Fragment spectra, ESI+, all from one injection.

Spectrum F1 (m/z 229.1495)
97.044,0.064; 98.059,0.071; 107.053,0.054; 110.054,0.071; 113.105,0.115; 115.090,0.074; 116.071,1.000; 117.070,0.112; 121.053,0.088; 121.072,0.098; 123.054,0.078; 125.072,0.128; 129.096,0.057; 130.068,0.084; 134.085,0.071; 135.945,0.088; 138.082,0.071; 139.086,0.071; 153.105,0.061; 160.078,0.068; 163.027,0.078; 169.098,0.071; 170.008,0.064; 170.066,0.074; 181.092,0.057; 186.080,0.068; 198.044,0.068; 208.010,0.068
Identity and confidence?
No confident formula. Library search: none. Observed at 867 s.

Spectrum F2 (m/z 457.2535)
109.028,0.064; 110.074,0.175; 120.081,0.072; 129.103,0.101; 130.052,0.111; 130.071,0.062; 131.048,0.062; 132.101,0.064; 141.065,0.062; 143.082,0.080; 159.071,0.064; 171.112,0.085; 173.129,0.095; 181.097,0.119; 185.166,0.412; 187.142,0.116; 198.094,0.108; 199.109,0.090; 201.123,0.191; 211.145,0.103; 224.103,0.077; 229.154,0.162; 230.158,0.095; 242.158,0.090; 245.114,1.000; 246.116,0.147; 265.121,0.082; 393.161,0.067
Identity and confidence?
Low-mass fragments fit 120.081 C8H10N+. No confident formula. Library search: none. Observed at 901 s.

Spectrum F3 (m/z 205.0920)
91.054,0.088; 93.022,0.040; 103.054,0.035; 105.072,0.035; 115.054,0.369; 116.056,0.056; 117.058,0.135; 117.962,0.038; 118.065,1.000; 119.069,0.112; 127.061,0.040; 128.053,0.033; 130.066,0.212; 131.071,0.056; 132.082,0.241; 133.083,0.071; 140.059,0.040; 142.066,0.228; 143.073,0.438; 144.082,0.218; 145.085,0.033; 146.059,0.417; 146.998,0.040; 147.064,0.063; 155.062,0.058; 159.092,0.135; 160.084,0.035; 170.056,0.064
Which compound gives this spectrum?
Low-mass fragments fit 144.082 C10H10N+, 132.082 C9H10N+, 130.066 C9H8N+. Commonly read as 130.066 (indole methylene), though other structures fit. No confident formula. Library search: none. Observed at 918 s.

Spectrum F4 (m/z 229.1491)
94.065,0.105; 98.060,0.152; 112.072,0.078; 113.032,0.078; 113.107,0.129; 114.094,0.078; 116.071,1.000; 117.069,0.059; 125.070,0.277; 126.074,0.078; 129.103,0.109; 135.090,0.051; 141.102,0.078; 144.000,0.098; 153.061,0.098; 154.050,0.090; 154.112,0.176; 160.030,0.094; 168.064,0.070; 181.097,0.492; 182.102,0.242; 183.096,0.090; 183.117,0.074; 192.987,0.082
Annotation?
Low-mass fragments fit 113.107 C6H13N2+. No confident formula. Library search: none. Observed at 885 s.

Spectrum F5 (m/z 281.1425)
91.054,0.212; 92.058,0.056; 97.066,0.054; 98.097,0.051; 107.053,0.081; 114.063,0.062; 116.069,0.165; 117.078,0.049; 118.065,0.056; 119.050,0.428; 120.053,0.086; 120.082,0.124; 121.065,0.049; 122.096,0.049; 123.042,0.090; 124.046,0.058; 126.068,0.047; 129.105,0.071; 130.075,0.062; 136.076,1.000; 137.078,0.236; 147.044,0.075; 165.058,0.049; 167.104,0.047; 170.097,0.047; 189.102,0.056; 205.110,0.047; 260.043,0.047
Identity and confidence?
Low-mass fragments fit 120.082 C8H10N+, 116.069 C5H10NO2+, 98.097 C6H12N+, 91.054 C7H7+. Commonly read as 91.054 (benzyl or tropylium), though other structures fit. No confident formula. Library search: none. Observed at 856 s.

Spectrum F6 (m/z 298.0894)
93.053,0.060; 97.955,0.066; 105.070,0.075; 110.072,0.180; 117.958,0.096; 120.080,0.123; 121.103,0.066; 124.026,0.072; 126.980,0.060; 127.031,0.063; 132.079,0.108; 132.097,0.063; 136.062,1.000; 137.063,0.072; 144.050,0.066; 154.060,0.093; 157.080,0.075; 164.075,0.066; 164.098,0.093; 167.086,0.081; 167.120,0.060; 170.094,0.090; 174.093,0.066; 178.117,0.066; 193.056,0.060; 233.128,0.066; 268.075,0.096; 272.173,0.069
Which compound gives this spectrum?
Low-mass fragments fit 167.120 C9H15N2O+, 105.070 C8H9+. No confident formula. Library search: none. Observed at 887 s.

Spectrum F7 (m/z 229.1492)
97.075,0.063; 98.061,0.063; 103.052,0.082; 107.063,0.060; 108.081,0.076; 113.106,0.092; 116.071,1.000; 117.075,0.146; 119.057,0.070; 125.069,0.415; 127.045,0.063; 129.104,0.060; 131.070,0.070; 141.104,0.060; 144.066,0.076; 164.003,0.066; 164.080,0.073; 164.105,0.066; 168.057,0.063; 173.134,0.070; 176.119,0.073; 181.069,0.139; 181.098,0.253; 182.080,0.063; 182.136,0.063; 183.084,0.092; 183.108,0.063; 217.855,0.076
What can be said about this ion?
Low-mass fragments fit 108.081 C7H10N+. No confident formula. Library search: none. Observed at 883 s.

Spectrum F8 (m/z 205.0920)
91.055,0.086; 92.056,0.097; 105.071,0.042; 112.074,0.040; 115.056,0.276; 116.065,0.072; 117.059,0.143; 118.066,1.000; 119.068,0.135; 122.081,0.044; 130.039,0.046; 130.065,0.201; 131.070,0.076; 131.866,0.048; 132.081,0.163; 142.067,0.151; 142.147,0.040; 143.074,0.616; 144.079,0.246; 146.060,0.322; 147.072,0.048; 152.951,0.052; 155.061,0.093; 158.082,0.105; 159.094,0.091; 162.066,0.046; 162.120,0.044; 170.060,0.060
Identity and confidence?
Low-mass fragments fit 132.081 C9H10N+. No confident formula. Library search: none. Observed at 916 s.

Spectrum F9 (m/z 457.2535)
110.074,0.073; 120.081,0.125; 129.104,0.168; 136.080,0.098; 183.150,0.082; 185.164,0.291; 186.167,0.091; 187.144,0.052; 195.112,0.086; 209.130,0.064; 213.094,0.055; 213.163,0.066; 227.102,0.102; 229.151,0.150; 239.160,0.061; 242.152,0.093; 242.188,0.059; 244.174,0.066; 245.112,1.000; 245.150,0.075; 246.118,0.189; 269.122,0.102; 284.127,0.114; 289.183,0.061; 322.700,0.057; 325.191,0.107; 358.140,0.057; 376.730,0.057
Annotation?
Low-mass fragments fit 129.104 C6H13N2O+, 120.081 C8H10N+. No confident formula. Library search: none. Observed at 902 s.

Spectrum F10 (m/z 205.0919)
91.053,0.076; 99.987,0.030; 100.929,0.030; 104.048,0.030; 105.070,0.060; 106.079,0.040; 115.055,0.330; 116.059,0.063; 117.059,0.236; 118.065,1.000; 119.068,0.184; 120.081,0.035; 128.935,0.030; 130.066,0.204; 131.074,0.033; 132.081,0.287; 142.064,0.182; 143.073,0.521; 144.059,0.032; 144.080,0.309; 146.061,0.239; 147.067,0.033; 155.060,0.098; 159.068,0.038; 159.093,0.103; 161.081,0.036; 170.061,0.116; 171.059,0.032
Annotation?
Low-mass fragments fit 132.081 C9H10N+, 130.066 C9H8N+. Commonly read as 130.066 (indole methylene), though other structures fit. No confident formula. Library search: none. Observed at 872 s.

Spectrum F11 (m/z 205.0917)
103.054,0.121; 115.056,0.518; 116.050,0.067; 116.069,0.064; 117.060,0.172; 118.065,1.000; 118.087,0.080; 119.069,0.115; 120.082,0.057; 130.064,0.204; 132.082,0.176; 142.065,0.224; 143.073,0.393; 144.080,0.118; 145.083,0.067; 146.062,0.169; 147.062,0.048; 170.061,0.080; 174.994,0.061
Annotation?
No confident formula. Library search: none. Observed at 911 s.

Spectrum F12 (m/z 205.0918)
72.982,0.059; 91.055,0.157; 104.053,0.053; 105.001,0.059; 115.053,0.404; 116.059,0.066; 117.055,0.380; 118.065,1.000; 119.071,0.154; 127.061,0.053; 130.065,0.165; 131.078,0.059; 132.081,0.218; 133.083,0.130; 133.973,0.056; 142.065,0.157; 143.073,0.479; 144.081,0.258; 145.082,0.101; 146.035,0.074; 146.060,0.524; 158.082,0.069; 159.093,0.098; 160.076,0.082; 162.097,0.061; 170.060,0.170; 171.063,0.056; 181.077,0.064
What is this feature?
Low-mass fragments fit 144.081 C10H10N+, 130.065 C9H8N+. Commonly read as 130.065 (indole methylene), though other structures fit. No confident formula. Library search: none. Observed at 915 s.

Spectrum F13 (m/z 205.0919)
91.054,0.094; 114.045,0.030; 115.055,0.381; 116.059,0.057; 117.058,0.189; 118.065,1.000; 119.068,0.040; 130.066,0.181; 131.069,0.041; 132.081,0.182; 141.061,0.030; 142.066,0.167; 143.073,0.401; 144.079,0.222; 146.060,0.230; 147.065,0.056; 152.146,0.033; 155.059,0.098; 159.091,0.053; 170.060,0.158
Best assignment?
Low-mass fragments fit 130.066 C9H8N+. Commonly read as 130.066 (indole methylene), though other structures fit. No confident formula. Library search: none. Observed at 919 s.

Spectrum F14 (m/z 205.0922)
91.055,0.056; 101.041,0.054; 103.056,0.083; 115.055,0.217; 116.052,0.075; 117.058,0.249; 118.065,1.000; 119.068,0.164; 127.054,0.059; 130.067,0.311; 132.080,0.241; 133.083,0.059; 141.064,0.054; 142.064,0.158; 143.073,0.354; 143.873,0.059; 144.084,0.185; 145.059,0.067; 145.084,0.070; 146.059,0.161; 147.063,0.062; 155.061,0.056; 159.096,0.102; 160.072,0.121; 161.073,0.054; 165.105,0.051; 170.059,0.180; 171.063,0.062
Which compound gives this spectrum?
No confident formula. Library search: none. Observed at 875 s.

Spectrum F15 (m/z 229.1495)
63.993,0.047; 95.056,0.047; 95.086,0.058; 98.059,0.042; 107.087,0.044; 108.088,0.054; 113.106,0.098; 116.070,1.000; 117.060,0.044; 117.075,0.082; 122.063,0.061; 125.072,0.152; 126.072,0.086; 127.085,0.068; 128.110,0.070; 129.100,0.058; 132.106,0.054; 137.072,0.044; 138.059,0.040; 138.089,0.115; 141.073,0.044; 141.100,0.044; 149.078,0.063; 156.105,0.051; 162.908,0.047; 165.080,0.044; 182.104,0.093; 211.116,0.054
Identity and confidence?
No confident formula. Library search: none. Observed at 880 s.

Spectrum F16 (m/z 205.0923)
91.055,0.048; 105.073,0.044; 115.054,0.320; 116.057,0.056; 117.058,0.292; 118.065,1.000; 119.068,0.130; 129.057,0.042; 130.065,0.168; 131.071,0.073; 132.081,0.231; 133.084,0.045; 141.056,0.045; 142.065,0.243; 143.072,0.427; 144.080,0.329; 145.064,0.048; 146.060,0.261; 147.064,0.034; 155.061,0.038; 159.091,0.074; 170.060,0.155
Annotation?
Low-mass fragments fit 132.081 C9H10N+. No confident formula. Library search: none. Observed at 860 s.

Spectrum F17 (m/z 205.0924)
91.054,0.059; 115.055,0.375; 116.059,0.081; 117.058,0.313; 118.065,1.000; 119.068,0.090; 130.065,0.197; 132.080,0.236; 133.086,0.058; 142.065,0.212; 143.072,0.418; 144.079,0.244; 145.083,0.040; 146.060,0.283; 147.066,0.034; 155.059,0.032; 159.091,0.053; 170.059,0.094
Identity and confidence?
No confident formula. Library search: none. Observed at 863 s.

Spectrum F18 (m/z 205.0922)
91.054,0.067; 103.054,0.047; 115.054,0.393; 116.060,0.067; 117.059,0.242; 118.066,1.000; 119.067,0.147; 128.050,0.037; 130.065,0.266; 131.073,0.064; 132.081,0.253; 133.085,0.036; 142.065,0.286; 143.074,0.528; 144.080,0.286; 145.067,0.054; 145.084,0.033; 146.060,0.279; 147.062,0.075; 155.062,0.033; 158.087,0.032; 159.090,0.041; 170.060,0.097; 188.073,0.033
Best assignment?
Low-mass fragments fit 132.081 C9H10N+. No confident formula. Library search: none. Observed at 869 s.

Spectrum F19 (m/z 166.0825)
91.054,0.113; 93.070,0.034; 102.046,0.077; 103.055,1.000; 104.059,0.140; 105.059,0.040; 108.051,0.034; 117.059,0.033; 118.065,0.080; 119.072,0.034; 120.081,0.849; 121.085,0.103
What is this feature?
Low-mass fragments fit 91.054 C7H7+. No confident formula. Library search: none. Observed at 859 s.

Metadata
Organism: Pseudomonas aeruginosa
Mass spectrometer: maXis
Preparation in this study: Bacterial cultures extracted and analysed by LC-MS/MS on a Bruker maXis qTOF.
Strain: PAO1
Genotype: wild type
Dataset: Paeruginosa PAO1 - PhzF2 metabolomics
